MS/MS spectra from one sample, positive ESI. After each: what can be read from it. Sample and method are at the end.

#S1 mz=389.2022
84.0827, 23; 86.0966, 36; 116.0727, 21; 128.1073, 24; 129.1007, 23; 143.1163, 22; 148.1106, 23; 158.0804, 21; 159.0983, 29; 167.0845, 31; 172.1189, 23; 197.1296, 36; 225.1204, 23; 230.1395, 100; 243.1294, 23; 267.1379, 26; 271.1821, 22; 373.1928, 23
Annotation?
By mass alone: 86.0966 C5H12N+. Commonly read as 86.0966 (leucine or isoleucine immonium), though other structures fit. RT 1.1 min.

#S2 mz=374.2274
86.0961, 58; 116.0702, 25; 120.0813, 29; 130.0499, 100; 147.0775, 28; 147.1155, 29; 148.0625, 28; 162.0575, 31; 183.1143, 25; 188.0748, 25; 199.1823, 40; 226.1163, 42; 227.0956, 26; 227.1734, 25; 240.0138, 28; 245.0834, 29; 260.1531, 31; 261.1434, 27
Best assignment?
By mass alone: 120.0813 C8H10N+, 116.0702 C5H10NO2+, 86.0961 C5H12N+. Commonly read as 120.0813 (phenylalanine immonium), 86.0961 (leucine or isoleucine immonium), though other structures fit. RT 1.2 min.

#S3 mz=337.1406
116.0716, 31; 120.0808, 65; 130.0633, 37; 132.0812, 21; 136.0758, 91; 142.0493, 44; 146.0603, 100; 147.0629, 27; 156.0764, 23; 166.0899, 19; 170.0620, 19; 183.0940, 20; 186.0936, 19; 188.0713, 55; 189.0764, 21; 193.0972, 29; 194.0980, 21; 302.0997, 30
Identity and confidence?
Composition C16H21N2O6+; not identified further. A better scan would help confirm this. RT 1.0 min.
Peaks:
116.0716 C5H10NO2+
120.0808 C8H10N+
132.0812 C9H10N+
136.0758 C8H10NO+
142.0493 C6H8NO3+
146.0603 C9H8NO+
188.0713 C11H10NO2+
193.0972 C10H13N2O2+
194.0980 C14H12N+

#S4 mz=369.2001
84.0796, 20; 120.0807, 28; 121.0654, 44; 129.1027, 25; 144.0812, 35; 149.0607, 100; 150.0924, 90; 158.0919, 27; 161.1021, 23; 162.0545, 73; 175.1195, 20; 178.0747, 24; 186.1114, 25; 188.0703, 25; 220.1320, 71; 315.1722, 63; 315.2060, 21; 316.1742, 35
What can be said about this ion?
By mass alone: 144.0812 C10H10N+, 84.0796 C5H10N+. Commonly read as 84.0796 (lysine or pipecolate immonium), though other structures fit. RT 1.0 min.

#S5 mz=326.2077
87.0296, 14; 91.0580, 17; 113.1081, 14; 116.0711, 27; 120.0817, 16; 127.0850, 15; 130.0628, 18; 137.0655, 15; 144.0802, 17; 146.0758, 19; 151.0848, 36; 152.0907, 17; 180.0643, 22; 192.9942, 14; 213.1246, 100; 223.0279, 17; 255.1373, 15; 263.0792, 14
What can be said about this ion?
Formula candidates: C16H28N3O4+ 0.28. By mass alone: 120.0817 C8H10N+, 116.0711 C5H10NO2+, 113.1081 C6H13N2+. Commonly read as 120.0817 (phenylalanine immonium), though other structures fit. RT 1.1 min.

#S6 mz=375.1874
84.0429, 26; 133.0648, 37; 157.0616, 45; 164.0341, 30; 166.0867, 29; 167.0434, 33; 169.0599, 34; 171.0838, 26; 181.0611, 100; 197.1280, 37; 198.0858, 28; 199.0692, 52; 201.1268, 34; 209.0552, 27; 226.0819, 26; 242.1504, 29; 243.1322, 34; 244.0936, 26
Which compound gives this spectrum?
Ion C15H27N4O7+, likely [M+H]+ of C15H26N4O7; structure open. A better scan would help confirm this. RT 0.8 min.
Peaks:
133.0648 C9H9O+
157.0616 C6H9N2O3+
164.0341 C8H6NO3+
166.0867 C9H12NO2+
169.0599 C7H9N2O3+
181.0611 C8H9N2O3+
197.1280 C10H17N2O2+
198.0858 C8H12N3O3+
226.0819 C9H12N3O4+
242.1504 C11H20N3O3+
244.0936 C9H14N3O5+
Possible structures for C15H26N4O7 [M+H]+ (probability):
Glu-Asn-Leu, CC(C)CC(NC(=O)C(CC(N)=O)NC(=O)C(N)CCC(=O)O)C(=O)O 0.06
Asn-Glu-Ile, CCC(C)C(NC(=O)C(CCC(=O)O)NC(=O)C(N)CC(N)=O)C(=O)O 0.06
something else 0.88

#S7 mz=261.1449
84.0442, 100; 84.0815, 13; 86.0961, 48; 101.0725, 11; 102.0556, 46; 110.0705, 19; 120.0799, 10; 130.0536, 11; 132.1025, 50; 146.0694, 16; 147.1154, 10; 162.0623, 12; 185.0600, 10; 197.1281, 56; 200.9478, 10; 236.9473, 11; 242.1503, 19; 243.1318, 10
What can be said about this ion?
Best ion formula, uncertain: C11H21N2O5+. Likely class: Carboxylic acids and derivatives. RT 0.7 min.
Peaks:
84.0442 C4H6NO+
84.0815 C5H10N+
86.0961 C5H12N+
101.0725 C4H9N2O+
102.0556 C4H8NO2+
120.0799 C8H10N+
132.1025 C6H14NO2+
197.1281 C10H17N2O2+
Possible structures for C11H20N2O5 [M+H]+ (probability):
Glu-Leu, CC(C)CC(NC(=O)C(N)CCC(=O)O)C(=O)O 0.15
glutamylisoleucine, CCC(C)C(NC(=O)C(N)CCC(=O)O)C(=O)O 0.05
something else 0.80

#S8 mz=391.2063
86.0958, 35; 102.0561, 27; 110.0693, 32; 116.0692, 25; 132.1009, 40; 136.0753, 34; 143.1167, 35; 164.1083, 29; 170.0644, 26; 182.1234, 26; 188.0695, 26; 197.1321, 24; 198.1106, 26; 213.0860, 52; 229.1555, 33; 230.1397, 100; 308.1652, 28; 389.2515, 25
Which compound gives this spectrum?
Mass differences fit C6H10O5 to 229.1555. By mass alone: 102.0561 C4H8NO2+, 86.0958 C5H12N+. Commonly read as 86.0958 (leucine or isoleucine immonium), though other structures fit. RT 1.2 min.

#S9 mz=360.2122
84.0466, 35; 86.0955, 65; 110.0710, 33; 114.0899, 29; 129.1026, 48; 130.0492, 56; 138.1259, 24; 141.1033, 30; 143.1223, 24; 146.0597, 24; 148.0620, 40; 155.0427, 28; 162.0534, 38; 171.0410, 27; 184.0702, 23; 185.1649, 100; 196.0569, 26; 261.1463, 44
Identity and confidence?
Best ion formula, uncertain: C16H30N3O6+. A better scan would help confirm this. RT 0.7 min.
Peaks:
86.0955 C5H12N+
110.0710 C5H8N3+
129.1026 C6H13N2O+
130.0492 C5H8NO3+
141.1033 C7H13N2O+
146.0597 C9H8NO+
148.0620 C5H10NO4+
171.0410 C6H7N2O4+
184.0702 C7H10N3O3+
185.1649 C10H21N2O+
196.0569 C4H10N3O6+
261.1463 C11H21N2O5+
Possible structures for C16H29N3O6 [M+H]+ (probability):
Leu-Val-Glu, CC(C)CC(N)C(=O)NC(C(=O)NC(CCC(=O)O)C(=O)O)C(C)C 0.09
Ile-Val-Glu, CCC(C)C(N)C(=O)NC(C(=O)NC(CCC(=O)O)C(=O)O)C(C)C 0.07
Val-Leu-Glu, CC(C)CC(NC(=O)C(N)C(C)C)C(=O)NC(CCC(=O)O)C(=O)O 0.06
Val-Ile-Glu, CCC(C)C(NC(=O)C(N)C(C)C)C(=O)NC(CCC(=O)O)C(=O)O 0.04
something else 0.74

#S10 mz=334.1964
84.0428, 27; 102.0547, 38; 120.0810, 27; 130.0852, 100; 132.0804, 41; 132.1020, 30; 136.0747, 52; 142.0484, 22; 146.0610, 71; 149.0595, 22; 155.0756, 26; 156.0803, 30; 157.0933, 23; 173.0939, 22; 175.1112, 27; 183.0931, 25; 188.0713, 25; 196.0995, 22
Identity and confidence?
Best ion formula, uncertain: C14H28N3O6+. This spectrum alone may not be enough to confirm it. RT 1.1 min.
Peaks:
102.0547 C4H8NO2+
120.0810 C8H10N+
130.0852 C6H12NO2+
132.0804 C9H10N+
132.1020 C6H14NO2+
136.0747 C8H10NO+
146.0610 C9H8NO+
149.0595 C9H9O2+
156.0803 C11H10N+
173.0939 C7H13N2O3+
175.1112 C12H15O+
183.0931 C12H11N2+
188.0713 C11H10NO2+

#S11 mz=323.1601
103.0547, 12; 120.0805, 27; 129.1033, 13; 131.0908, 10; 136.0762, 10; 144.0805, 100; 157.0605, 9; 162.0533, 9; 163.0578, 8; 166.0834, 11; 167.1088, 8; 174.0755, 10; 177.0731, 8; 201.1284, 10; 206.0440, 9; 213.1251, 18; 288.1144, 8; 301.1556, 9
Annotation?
Best ion formula, uncertain: C16H23N2O5+. A better scan would help confirm this. RT 1.2 min.
Peaks:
103.0547 C8H7+
120.0805 C8H10N+
129.1033 C6H13N2O+
136.0762 C8H10NO+
144.0805 C10H10N+
157.0605 C6H9N2O3+
174.0755 C7H12NO4+
201.1284 C14H17O+
206.0440 C10H8NO4+
213.1251 C10H17N2O3+

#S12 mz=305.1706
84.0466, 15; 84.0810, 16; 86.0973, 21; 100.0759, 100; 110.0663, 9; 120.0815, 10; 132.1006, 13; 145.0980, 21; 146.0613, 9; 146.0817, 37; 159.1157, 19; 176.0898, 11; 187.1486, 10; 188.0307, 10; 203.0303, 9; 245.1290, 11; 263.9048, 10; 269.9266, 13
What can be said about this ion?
Ion C13H25N2O6+, likely [M+H]+ of C13H24N2O6; structure open. A better scan would help confirm this. RT 1.0 min.
Peaks:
84.0810 C5H10N+
86.0973 C5H12N+
100.0759 C5H10NO+
120.0815 C8H10N+
132.1006 C6H14NO2+
145.0980 C6H13N2O2+
146.0613 C9H8NO+
146.0817 C6H12NO3+
159.1157 C12H15+

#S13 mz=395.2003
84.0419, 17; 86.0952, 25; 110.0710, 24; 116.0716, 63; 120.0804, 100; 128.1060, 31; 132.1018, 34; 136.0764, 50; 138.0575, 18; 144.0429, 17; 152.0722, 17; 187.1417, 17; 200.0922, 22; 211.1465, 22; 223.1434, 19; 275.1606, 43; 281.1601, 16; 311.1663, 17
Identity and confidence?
By mass alone: 116.0716 C5H10NO2+, 86.0952 C5H12N+. Commonly read as 86.0952 (leucine or isoleucine immonium), though other structures fit. RT 1.4 min.

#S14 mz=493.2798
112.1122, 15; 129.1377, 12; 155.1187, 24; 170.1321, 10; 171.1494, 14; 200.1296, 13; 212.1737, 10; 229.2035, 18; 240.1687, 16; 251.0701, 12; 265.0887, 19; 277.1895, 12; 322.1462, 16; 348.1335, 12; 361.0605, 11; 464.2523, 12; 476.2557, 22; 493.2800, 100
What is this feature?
Best ion formula, uncertain: C28H37N4O4+. This spectrum alone may not be enough to confirm it. RT 1.4 min.
Peaks:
112.1122 C7H14N+
129.1377 C7H17N2+
155.1187 C8H15N2O+
171.1494 C9H19N2O+
200.1296 C10H18NO3+
229.2035 C11H25N4O+
251.0701 C16H11O3+
322.1462 C20H20NO3+
348.1335 C20H18N3O3+
464.2523 C27H34N3O4+
476.2557 C28H34N3O4+
493.2800 precursor
Possible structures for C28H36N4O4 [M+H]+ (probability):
O=C1C2c3cc(ccc3OC2c2ccc(O)cc2)C2CC(O)=NCCCN1CCCCNCCCN2 0.26
O=C1CC2NCCCNCCCCN(CCCN1)C(=O)C=Cc1ccc(O)c(c1)Oc1ccc2cc1 0.06
O=C1CC2NCCCNCCCCN(CCCN1)C(=O)C1c3c(cccc32)OC1c1ccc(O)cc1 0.04
something else 0.64

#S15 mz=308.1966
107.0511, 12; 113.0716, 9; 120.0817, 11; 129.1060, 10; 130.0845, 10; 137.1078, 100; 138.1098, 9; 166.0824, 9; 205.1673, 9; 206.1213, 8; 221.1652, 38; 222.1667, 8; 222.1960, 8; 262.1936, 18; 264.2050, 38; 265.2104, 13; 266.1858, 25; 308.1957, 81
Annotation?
Ion C16H26N3O3+, likely [M+H]+ of C16H25N3O3; structure open. A better scan would help confirm this. RT 0.9 min.
Peaks:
113.0716 C5H9N2O+
120.0817 C8H10N+
137.1078 C8H13N2+
221.1652 C13H21N2O+
222.1960 C13H24N3+
262.1936 C15H24N3O+
264.2050 C15H26N3O+
266.1858 C14H24N3O2+
308.1957 precursor

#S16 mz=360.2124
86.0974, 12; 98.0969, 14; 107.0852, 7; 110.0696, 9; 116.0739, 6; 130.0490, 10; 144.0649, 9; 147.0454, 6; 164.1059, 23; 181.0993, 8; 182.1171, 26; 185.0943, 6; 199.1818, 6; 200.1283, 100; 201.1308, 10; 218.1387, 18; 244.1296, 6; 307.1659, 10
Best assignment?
Best ion formula, uncertain: C16H30N3O6+. This spectrum alone may not be enough to confirm it. RT 1.4 min.
Peaks:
86.0974 C5H12N+
98.0969 C6H12N+
107.0852 C8H11+
130.0490 C5H8NO3+
144.0649 C6H10NO3+
147.0454 C9H7O2+
164.1059 C10H14NO+
182.1171 C10H16NO2+
199.1818 C11H23N2O+
200.1283 C10H18NO3+
218.1387 C10H20NO4+
244.1296 C10H18N3O4+
307.1659 C16H23N2O4+

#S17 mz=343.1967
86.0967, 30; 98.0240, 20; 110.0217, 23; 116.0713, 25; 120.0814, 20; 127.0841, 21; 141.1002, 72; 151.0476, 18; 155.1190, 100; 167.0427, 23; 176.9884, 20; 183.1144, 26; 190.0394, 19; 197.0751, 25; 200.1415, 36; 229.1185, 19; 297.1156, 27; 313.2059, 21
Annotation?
Best ion formula, uncertain: C15H27N4O5+. This spectrum alone may not be enough to confirm it. RT 1.3 min.
Peaks:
86.0967 C5H12N+
98.0240 C4H4NO2+
116.0713 C5H10NO2+
120.0814 C8H10N+
155.1190 C8H15N2O+
183.1144 C9H15N2O2+
229.1185 C10H17N2O4+

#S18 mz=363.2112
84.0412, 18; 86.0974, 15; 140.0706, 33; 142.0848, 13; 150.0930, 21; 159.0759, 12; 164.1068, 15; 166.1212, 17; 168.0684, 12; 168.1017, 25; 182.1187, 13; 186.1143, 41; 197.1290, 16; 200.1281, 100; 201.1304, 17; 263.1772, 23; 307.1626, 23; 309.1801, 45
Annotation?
Best ion formula, uncertain: C16H31N2O7+. A better scan would help confirm this. RT 1.1 min.
Peaks:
86.0974 C5H12N+
140.0706 C7H10NO2+
150.0930 C9H12NO+
159.0759 C6H11N2O3+
164.1068 C10H14NO+
168.1017 C9H14NO2+
182.1187 C10H16NO2+
186.1143 C9H16NO3+
197.1290 C10H17N2O2+
200.1281 C10H18NO3+
263.1772 C15H23N2O2+
309.1801 C16H25N2O4+

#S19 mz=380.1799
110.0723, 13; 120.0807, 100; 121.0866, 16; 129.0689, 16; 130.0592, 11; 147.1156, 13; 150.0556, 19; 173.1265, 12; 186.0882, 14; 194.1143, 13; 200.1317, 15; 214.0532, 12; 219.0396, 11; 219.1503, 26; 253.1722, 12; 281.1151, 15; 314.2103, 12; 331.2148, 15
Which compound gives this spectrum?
Unknown. RT 1.3 min.

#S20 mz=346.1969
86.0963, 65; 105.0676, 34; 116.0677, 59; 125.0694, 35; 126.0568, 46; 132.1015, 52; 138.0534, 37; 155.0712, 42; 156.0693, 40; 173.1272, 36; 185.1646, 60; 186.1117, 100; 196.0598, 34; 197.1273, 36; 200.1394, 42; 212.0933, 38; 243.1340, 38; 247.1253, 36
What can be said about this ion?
Mass differences fit C6H10O4 to 200.1394. By mass alone: 86.0963 C5H12N+. Commonly read as 86.0963 (leucine or isoleucine immonium), though other structures fit. RT 0.7 min.

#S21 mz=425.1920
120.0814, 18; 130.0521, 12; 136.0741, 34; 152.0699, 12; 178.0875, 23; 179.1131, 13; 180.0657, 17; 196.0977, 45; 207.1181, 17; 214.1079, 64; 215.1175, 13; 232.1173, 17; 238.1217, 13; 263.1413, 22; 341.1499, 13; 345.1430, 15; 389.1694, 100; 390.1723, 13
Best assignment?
Best ion formula, uncertain: C20H29N2O8+. A better scan would help confirm this. RT 1.2 min.
Peaks:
120.0814 C8H10N+
152.0699 C8H10NO2+
178.0875 C10H12NO2+
180.0657 C9H10NO3+
196.0977 C10H14NO3+
207.1181 C16H15+
214.1079 C10H16NO4+
215.1175 C13H15N2O+
232.1173 C10H18NO5+
263.1413 C14H19N2O3+
341.1499 C19H21N2O4+
345.1430 C18H21N2O5+
389.1694 C20H25N2O6+

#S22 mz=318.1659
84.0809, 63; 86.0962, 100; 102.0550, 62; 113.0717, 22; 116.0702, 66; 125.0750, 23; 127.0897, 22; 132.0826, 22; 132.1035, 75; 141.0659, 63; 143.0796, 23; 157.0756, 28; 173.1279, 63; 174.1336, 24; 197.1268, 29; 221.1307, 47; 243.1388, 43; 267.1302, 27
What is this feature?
Formula candidates: C13H24N3O6+ 0.20. By mass alone: 132.1035 C6H14NO2+, 116.0702 C5H10NO2+, 113.0717 C5H9N2O+, 102.0550 C4H8NO2+, 86.0962 C5H12N+, 84.0809 C5H10N+. Commonly read as 86.0962 (leucine or isoleucine immonium), 84.0809 (lysine or pipecolate immonium), though other structures fit. RT 0.8 min.

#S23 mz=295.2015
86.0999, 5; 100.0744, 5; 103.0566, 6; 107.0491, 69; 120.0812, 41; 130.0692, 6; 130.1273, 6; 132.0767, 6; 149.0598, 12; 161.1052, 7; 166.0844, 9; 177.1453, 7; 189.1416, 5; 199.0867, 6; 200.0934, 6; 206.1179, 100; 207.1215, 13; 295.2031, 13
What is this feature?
Best ion formula, uncertain: C16H27N2O3+. RT 0.9 min.
Peaks:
100.0744 C5H10NO+
107.0491 C7H7O+
120.0812 C8H10N+
149.0598 C9H9O2+
206.1179 C12H16NO2+
295.2031 precursor

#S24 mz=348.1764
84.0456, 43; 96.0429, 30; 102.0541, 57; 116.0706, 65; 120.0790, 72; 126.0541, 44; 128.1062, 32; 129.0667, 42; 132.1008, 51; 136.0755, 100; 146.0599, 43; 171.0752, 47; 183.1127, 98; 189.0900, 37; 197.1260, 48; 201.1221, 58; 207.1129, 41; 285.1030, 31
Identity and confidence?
Formula candidates: C14H26N3O7+ 0.13. By mass alone: 116.0706 C5H10NO2+, 102.0541 C4H8NO2+, 84.0456 C4H6NO+. Commonly read as 84.0456 (glutamate or glutamine fragment), though other structures fit. RT 0.9 min.

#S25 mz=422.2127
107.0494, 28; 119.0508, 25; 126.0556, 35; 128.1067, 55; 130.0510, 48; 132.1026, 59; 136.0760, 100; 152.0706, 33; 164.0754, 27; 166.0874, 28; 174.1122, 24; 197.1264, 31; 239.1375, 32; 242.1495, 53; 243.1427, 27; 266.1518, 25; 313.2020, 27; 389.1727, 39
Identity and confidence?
Mass differences fit C6H12O6 to 242.1495. RT 1.1 min.

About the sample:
Organism: Mus musculus
MS platform: maXis
Treatment: pHMO in drinking water
Treatment stage: Treatment
Method: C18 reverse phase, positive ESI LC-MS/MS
Time: day of treatment: d3
Material: feces
Tags: Metabolomics
Repository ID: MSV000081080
